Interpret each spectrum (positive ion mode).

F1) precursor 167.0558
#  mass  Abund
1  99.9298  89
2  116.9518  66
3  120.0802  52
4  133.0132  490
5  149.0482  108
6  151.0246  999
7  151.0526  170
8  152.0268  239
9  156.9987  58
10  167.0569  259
Best ion formula, uncertain: C5H11O6+. A better scan would help confirm this. (p = 0.83). Elutes at 7.8 min.
Annotated peaks: m/z 133.0132 C4H5O5+ (CH6O lost) | m/z 151.0246 C4H7O6+ (CH4 lost) | m/z 167.0569 C5H11O6+ (precursor)
Structure candidates for C5H10O6 [M+H]+, most likely first: Xylonic acid, O=C(O)C(O)C(O)C(O)CO: 0.25 | Xylan,Birch, OC1OC(O)C(O)C(O)C1O: 0.03 | none of these: 0.72

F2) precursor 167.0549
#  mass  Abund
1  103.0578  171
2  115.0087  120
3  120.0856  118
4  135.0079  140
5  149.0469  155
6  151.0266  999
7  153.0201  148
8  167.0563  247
Best ion formula, uncertain: C5H11O6+. A better scan would help confirm this. Much of the strong signal is not assigned to this ion. Elutes at 8.6 min.

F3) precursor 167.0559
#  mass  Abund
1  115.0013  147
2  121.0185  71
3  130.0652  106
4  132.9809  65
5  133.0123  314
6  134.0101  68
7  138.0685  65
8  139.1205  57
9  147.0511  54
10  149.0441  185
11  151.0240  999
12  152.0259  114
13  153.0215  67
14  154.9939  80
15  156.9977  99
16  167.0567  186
Best ion formula, uncertain: C5H11O6+. A better scan would help confirm this. (p = 0.82). Elutes at 8.9 min.
Annotated peaks: m/z 115.0013 C4H3O4+ (CH8O2 lost) | m/z 133.0123 C4H5O5+ (CH6O lost) | m/z 149.0441 C5H9O5+ (H2O lost) | m/z 151.0240 C4H7O6+ (CH4 lost) | m/z 167.0567 C5H11O6+ (precursor)

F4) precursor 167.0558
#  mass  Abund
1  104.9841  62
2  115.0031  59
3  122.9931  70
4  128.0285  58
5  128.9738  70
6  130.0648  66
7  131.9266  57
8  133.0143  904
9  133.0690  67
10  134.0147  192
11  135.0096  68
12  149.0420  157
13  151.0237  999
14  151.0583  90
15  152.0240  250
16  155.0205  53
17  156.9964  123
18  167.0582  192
C5H11O6+; most likely C5H10O6 as [M+H]+. No structure assigned. A better scan would help confirm this. (p = 0.75). Elutes at 9.0 min.
Annotated peaks: m/z 115.0031 C4H3O4+ (CH8O2 lost) | m/z 122.9931 C2H3O6+ (C3H8 lost) | m/z 133.0143 C4H5O5+ (CH6O lost) | m/z 151.0237 C4H7O6+ (CH4 lost)

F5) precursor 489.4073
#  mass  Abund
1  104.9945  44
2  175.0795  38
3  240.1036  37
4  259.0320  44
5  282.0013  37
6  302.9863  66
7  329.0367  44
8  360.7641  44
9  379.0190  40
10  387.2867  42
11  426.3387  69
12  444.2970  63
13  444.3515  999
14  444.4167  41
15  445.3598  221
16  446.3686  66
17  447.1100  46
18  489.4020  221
Losses from the precursor: C2H7N to 444.3515. Candidate ion formulas, none certain: C30H53N2O3+ (score 0.09, explains 48%). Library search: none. Elutes at 9.5 min.

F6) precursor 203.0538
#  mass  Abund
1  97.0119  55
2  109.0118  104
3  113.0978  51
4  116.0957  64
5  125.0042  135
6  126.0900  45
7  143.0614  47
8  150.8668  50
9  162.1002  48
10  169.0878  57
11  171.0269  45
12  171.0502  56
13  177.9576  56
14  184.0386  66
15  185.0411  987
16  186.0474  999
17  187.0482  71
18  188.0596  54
Ion formula C12H11OS+; adduct and structure open. Class: Benzene and substituted derivatives. A better scan would help confirm this. (p = 0.98). Elutes at 9.9 min.
Annotated peaks: m/z 97.0119 C5H5S+ | m/z 109.0118 C6H5S+ (C6H6O lost) | m/z 125.0042 C6H5OS+ (C6H6 lost) | m/z 171.0269 C11H7S+ (CH4O lost) | m/z 185.0411 C12H9S+ (H2O lost)

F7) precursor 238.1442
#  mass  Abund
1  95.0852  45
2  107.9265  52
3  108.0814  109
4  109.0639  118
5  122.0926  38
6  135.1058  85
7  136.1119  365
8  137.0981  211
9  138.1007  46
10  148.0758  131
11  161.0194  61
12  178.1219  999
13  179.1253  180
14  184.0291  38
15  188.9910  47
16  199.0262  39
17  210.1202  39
C13H20NO3+; most likely C13H19NO3 as [M+H]+. No structure assigned. (p = 0.83). Elutes at 10.3 min.
Annotated peaks: m/z 95.0852 C7H11+ | m/z 108.0814 C7H10N+ | m/z 109.0639 C7H9O+ | m/z 136.1119 C9H14N+ | m/z 148.0758 C9H10NO+ (C4H10O2 lost) | m/z 178.1219 C11H16NO+ (C2H4O2 lost)

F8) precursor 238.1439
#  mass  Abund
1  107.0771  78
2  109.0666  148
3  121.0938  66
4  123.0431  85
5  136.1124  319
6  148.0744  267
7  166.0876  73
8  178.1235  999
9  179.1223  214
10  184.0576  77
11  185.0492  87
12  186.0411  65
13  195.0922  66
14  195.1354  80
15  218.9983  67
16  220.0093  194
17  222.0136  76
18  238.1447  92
Best ion formula, uncertain: C13H20NO3+. (p = 0.59). Elutes at 10.4 min.
Annotated peaks: m/z 109.0666 C7H9O+ | m/z 123.0431 C7H7O2+ | m/z 136.1124 C9H14N+ | m/z 148.0744 C9H10NO+ (C4H10O2 lost) | m/z 166.0876 C9H12NO2+ (C4H8O lost) | m/z 178.1235 C11H16NO+ (C2H4O2 lost) | m/z 238.1447 C13H20NO3+ (precursor)

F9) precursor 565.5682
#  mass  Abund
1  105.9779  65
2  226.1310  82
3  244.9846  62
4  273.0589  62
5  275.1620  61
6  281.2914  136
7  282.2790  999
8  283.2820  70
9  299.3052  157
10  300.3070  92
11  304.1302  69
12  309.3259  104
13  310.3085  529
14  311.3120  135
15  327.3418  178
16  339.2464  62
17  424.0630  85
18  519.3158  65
Candidate ion formulas, none certain: C36H73N2O2+ (score 0.30, explains 42%). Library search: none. Elutes at 10.7 min.

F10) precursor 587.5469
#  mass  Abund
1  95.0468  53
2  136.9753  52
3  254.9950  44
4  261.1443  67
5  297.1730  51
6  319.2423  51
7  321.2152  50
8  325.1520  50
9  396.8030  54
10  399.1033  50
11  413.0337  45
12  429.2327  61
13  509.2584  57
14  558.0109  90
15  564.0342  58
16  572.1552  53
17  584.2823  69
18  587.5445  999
Ion formula C36H72N2NaO2+; adduct and structure open. This ion alone may not settle the call. Elutes at 10.9 min.

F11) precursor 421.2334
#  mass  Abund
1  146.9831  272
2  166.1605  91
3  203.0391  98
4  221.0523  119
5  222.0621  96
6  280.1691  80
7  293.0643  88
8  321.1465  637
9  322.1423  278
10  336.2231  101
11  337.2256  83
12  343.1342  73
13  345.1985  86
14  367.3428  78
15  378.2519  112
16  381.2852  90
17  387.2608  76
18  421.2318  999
[M+Na]+ of C18H39O7P; best candidate, uncertain: Tri(butoxyethyl)phosphate, CCCCOCCOP(=O)(OCCOCCCC)OCCOCCCC. Elutes at 11.2 min.

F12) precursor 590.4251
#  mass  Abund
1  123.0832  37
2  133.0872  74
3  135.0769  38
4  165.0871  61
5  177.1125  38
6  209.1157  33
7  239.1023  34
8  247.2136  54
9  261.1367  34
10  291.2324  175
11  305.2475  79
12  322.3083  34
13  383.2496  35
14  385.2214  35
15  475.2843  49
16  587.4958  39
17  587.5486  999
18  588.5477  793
Best ion formula, uncertain: C31H60NO9+. A better scan would help confirm this. Much of the strong signal is not assigned to this ion. Elutes at 11.5 min.

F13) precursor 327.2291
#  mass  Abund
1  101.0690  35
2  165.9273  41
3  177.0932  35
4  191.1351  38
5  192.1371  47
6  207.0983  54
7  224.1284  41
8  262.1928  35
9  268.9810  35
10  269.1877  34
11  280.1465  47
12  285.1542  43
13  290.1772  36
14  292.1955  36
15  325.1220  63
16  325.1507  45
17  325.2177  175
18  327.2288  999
Best ion formula, uncertain: C20H32NaO2+. This ion alone may not settle the call. Elutes at 11.8 min.

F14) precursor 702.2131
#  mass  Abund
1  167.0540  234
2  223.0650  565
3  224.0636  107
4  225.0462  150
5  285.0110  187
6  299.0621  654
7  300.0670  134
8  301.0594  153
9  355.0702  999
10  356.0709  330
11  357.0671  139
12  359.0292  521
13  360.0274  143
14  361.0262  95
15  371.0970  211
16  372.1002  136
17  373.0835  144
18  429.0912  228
Reads as siloxane background ion. (p = 0.95). Elutes at 11.9 min.

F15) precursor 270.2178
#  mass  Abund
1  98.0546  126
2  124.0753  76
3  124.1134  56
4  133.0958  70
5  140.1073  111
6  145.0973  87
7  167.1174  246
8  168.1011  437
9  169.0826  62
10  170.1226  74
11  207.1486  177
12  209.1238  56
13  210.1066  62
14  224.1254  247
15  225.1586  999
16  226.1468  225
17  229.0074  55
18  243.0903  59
Best ion formula, uncertain: C14H28N3O2+. (p = 0.86). Elutes at 11.9 min.
Annotated peaks: m/z 124.0753 C7H10NO+ | m/z 124.1134 C8H14N+ | m/z 133.0958 C5H13N2O2+ | m/z 140.1073 C8H14NO+ | m/z 145.0973 C6H13N2O2+ | m/z 167.1174 C9H15N2O+ | m/z 168.1011 C9H14NO2+ | m/z 207.1486 C12H19N2O+ (C2H9NO lost) | m/z 225.1586 C12H21N2O2+ (C2H7N lost)

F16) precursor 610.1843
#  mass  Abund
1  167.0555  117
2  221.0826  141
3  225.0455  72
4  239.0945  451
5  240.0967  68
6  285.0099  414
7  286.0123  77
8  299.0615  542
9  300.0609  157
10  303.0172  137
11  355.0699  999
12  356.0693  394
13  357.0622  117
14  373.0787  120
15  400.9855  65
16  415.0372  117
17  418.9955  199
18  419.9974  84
Reads as siloxane background ion. (p = 0.95). Elutes at 12.1 min.

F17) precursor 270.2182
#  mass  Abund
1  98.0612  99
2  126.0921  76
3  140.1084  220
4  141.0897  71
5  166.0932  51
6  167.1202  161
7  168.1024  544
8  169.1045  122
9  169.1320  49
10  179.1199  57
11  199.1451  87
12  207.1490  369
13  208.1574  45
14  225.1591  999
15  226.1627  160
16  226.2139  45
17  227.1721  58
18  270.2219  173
C14H28N3O2+; most likely C14H27N3O2 as [M+H]+. No structure assigned. (p = 0.86). Elutes at 12.1 min.
Annotated peaks: m/z 98.0612 C5H8NO+ | m/z 126.0921 C7H12NO+ | m/z 140.1084 C8H14NO+ | m/z 168.1024 C9H14NO2+ | m/z 169.1320 C9H17N2O+ | m/z 199.1451 C10H19N2O2+ (C4H9N lost) | m/z 207.1490 C12H19N2O+ (C2H9NO lost) | m/z 225.1591 C12H21N2O2+ (C2H7N lost)

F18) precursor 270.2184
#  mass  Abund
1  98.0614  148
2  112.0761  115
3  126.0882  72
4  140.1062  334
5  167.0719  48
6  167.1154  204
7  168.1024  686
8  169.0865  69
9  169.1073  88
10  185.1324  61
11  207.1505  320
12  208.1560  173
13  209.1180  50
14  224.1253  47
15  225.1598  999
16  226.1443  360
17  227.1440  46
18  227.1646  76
C14H28N3O2+; most likely C14H27N3O2 as [M+H]+. No structure assigned. (p = 0.85). Elutes at 12.1 min.
Annotated peaks: m/z 98.0614 C5H8NO+ | m/z 112.0761 C6H10NO+ | m/z 140.1062 C8H14NO+ | m/z 168.1024 C9H14NO2+ | m/z 207.1505 C12H19N2O+ (C2H9NO lost) | m/z 225.1598 C12H21N2O2+ (C2H7N lost)

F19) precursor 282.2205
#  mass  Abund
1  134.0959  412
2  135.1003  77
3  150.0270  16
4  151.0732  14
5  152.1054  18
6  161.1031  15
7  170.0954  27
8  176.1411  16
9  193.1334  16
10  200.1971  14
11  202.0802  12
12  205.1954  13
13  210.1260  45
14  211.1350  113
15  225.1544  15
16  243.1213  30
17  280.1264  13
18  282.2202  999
C20H28N+; most likely C20H27N as [M+H]+. No structure assigned. A better scan would help confirm this. (p = 0.77). Elutes at 12.2 min.
Annotated peaks: m/z 134.0959 C9H12N+ | m/z 170.0954 C12H12N+ | m/z 210.1260 C15H16N+ (C5H12 lost) | m/z 282.2202 C20H28N+ (precursor)
Structure candidates for C20H27N [M+H]+, most likely first: N-phenyl-4-(2,4,4-trimethylpentan-2-yl)aniline, CC(C)(C)CC(C)(C)c1ccc(Nc2ccccc2)cc1: 0.28 | DBDPA, CC(C)(C)c1ccc(Nc2ccc(C(C)(C)C)cc2)cc1: 0.17 | none of these: 0.55

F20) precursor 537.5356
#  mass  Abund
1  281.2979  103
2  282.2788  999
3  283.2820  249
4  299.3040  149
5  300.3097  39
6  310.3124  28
Tentatively N-[2-(hexadecanoylamino)ethyl]hexadecanamide, CCCCCCCCCCCCCCCC(=O)NCCNC(=O)CCCCCCCCCCCCCCC or a related isomer (C34H68N2O2, [M+H]+). Class: Fatty Acyls. (p = 0.66). Elutes at 12.3 min.
Annotated peaks: m/z 281.2979 C18H37N2+ | m/z 282.2788 C18H36NO+ | m/z 299.3040 C18H39N2O+
Structure candidates for C34H68N2O2 [M+H]+, most likely first: N-[2-(hexadecanoylamino)ethyl]hexadecanamide, CCCCCCCCCCCCCCCC(=O)NCCNC(=O)CCCCCCCCCCCCCCC: 0.66 | none of these: 0.34

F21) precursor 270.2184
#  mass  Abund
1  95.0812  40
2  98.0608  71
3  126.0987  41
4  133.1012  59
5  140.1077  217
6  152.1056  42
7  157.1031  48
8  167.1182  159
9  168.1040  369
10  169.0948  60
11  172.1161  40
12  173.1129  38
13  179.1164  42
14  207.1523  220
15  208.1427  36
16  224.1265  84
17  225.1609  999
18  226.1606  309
Best ion formula, uncertain: C14H28N3O2+. A better scan would help confirm this. (p = 0.85). Elutes at 12.4 min.
Annotated peaks: m/z 98.0608 C5H8NO+ | m/z 133.1012 C10H13+ | m/z 140.1077 C8H14NO+ | m/z 152.1056 C9H14NO+ | m/z 167.1182 C9H15N2O+ | m/z 225.1609 C12H21N2O2+ (C2H7N lost)

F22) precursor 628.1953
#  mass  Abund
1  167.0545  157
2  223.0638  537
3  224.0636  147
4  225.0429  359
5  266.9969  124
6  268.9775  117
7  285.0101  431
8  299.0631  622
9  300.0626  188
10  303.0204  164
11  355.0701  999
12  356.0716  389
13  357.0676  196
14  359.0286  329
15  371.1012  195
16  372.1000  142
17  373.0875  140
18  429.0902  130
Reads as siloxane background ion. (p = 0.95). Elutes at 12.4 min.

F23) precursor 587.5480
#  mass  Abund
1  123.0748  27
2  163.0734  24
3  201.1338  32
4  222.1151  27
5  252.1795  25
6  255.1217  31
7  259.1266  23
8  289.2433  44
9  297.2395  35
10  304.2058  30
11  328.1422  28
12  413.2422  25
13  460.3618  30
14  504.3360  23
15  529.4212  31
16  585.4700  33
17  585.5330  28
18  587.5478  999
Ion formula C36H72N2NaO2+; adduct and structure open. This ion alone may not settle the call. Elutes at 12.4 min.

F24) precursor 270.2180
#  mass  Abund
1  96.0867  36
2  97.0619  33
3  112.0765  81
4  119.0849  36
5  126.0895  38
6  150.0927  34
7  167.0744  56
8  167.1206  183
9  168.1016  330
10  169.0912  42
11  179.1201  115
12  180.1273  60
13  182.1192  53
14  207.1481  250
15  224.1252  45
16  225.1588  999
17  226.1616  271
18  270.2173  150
Best ion formula, uncertain: C14H28N3O2+. (p = 0.51). Elutes at 12.5 min.
Annotated peaks: m/z 112.0765 C6H10NO+ | m/z 168.1016 C9H14NO2+ | m/z 182.1192 C10H16NO2+ (C4H12N2 lost) | m/z 207.1481 C12H19N2O+ (C2H9NO lost) | m/z 225.1588 C12H21N2O2+ (C2H7N lost) | m/z 270.2173 C14H28N3O2+ (precursor)

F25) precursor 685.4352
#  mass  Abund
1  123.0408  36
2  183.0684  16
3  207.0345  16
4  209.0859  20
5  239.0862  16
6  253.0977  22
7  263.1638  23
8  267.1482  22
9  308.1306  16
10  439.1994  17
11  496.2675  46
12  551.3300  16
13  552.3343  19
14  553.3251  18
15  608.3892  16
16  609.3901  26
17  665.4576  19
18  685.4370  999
Best ion formula, uncertain: C42H63NaO4P+. This ion alone may not settle the call. Elutes at 12.6 min.

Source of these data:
Source given for the study: Colostethus panamansis
Mass spectrometer: maXis
Study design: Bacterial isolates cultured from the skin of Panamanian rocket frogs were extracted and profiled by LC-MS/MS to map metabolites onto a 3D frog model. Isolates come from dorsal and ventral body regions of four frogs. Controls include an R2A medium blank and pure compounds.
Medium: R2A broth
Extract: ethyl acetate
Setting: ventral skin
Title: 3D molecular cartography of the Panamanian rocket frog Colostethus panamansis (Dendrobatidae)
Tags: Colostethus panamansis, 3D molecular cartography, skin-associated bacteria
